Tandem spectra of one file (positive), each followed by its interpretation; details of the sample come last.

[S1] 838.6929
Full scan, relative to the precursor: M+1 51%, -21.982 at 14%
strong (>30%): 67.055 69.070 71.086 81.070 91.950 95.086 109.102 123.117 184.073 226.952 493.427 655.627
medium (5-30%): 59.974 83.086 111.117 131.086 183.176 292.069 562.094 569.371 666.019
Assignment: Fragments with one fitting formula: 131.086 C10H11+, 123.117 C9H15+, 111.117 C8H15+, 109.102 C8H13+, 95.086 C7H11+, 83.086 C6H11+, 81.070 C6H9+, 71.086 C5H11+, 69.070 C5H9+, 67.055 C5H7+. Observed at 18.2 min. Energy setting: 27.5.

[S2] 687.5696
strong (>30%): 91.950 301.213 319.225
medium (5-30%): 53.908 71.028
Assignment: Ion formula probably C45H76NaO3+. Likely class: Steroids and steroid derivatives. A better scan would help confirm this. Confidence 0.82. The spectrum may be mixed. Observed at 18.3 min. Energy setting: 27.5.
Peak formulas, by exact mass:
- m/z 301.213 C18H30NaO2+

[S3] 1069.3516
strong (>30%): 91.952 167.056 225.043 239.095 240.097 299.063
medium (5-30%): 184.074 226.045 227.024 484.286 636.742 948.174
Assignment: Reads as siloxane background ion. Confidence 0.95. Observed at 18.3 min. Energy setting: 27.5.

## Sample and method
Organism: Mus musculus
Mass spectrometer: Thermo Q Exactive Orbitrap
Sample metadata: medium: linoleic acid-enriched diet; material: blood plasma; treatment: vehicle; sample source: Plasma; chromatography: Reversed phase; Thermo Acclaim C30 (150 x 2.1mm,3um)
Dataset: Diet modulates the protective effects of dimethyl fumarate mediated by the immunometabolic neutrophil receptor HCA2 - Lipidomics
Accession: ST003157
